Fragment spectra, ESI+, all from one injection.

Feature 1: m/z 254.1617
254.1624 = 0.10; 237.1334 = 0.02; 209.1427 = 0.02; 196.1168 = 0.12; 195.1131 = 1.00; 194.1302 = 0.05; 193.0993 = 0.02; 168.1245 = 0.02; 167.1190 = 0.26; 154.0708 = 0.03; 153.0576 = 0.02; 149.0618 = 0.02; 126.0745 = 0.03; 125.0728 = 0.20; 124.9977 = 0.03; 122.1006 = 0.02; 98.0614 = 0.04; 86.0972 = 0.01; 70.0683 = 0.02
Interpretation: Tentatively Verpacamide A, NC(N)=NCCCC1NC(=O)C2CCCN2C1=O or a related isomer (C11H19N5O2, [M+H]+). Class: Carboxylic acids and derivatives. This scan alone may not settle the call. RT = 0.5 min.
Fragment ions: 98.0614: C5H8NO+; 167.1190: C9H15N2O+ (loss of C2H5N3O); 194.1302: C10H16N3O+ (loss of CH4N2O); 195.1131: C10H15N2O2+ (loss of CH5N3); 254.1624: C11H20N5O2+ precursor
Ranked candidates for C11H19N5O2 [M+H]+: 53% Verpacamide A, NC(N)=NCCCC1NC(=O)C2CCCN2C1=O; 47% none of these

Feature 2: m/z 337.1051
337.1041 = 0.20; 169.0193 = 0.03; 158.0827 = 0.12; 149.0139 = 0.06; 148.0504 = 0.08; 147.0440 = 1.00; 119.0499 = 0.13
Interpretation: [M+Na]+ of C18H18O5, probably Diethylene glycol dibenzoate, O=C(OCCOCCOC(=O)c1ccccc1)c1ccccc1. This ion alone may not settle the call. RT = 1.5 min.
Fragment ions: 119.0499: C8H7O+; 147.0440: C9H7O2+; 337.1041: C18H18NaO5+ precursor

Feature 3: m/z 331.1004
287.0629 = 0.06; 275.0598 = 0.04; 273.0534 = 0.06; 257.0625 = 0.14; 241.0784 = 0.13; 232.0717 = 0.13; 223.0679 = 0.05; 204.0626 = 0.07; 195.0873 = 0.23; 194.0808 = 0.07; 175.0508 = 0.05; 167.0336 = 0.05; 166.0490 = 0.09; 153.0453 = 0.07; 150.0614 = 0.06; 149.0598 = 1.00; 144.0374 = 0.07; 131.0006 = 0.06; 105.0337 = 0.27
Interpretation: No confident formula. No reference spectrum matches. RT = 2.1 min

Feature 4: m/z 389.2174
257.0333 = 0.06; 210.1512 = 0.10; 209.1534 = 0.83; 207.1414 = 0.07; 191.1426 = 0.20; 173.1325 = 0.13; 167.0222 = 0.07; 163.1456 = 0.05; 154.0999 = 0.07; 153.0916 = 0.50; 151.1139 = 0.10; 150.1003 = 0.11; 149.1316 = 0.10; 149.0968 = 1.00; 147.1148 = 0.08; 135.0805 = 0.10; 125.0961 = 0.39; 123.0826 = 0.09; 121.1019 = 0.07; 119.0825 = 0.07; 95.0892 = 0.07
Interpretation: Losses from the precursor: C6H12O6 to 209.1534. By mass alone: 173.1325 C13H17+, 149.0968 C10H13O+, 121.1019 C9H13+, 119.0825 C4H11N2O2+. No confident formula. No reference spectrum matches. RT = 3.2 min

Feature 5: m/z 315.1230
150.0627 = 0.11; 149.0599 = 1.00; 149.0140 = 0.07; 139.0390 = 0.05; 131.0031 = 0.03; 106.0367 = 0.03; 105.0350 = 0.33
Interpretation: [M+H]+ of C18H18O5, probably Diethylene glycol dibenzoate, O=C(OCCOCCOC(=O)c1ccccc1)c1ccccc1. This scan alone may not settle the call. RT = 3.3 min.
Fragment ions: 105.0350: C7H5O+ benzoyl; 139.0390: C7H7O3+; 149.0599: C9H9O2+
Ranked candidates for C18H18O5 [M+H]+: 77% Diethylene glycol dibenzoate, O=C(OCCOCCOC(=O)c1ccccc1)c1ccccc1; 23% none of these

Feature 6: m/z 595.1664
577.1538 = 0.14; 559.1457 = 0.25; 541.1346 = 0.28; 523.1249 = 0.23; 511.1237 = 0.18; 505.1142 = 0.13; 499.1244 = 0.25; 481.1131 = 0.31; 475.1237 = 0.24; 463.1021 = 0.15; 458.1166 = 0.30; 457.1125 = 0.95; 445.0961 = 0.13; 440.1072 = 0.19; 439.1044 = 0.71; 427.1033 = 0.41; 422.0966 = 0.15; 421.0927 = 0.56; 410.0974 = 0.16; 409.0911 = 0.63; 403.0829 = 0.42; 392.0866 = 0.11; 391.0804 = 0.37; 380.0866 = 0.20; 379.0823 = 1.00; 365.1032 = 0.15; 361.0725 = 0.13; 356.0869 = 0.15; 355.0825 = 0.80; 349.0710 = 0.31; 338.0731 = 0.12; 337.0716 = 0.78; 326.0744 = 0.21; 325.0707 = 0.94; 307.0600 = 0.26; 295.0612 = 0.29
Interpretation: Composition C27H31O15+; not identified further. RT = 3.3 min

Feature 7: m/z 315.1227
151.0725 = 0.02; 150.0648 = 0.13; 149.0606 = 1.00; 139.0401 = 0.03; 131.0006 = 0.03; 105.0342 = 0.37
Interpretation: Likely Diethylene glycol dibenzoate, O=C(OCCOCCOC(=O)c1ccccc1)c1ccccc1 or a close isomer (C18H18O5, [M+H]+). RT = 3.4 min.
Fragment ions: 105.0342: C7H5O+; 149.0606: C9H9O2+
Ranked candidates for C18H18O5 [M+H]+: 42% Diethylene glycol dibenzoate, O=C(OCCOCCOC(=O)c1ccccc1)c1ccccc1; 58% none of these

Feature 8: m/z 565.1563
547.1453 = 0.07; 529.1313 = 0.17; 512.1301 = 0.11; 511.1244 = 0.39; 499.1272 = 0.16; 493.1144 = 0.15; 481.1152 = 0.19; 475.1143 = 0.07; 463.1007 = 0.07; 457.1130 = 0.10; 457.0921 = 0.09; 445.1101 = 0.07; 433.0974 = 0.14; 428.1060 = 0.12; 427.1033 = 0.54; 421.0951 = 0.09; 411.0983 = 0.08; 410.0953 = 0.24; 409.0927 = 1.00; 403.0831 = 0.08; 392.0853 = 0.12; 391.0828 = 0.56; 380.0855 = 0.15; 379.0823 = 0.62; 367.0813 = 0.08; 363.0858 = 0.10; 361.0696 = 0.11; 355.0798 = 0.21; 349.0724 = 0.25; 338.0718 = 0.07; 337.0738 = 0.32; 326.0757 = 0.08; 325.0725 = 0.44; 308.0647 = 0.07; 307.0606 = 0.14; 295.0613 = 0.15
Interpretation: Composition C26H29O14+; not identified further. RT = 3.5 min

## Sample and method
Source given for the study: food metagenome
Acquired on: maXis
Extract: ethanol extraction
Method: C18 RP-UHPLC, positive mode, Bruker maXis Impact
Study: GFOP beverage
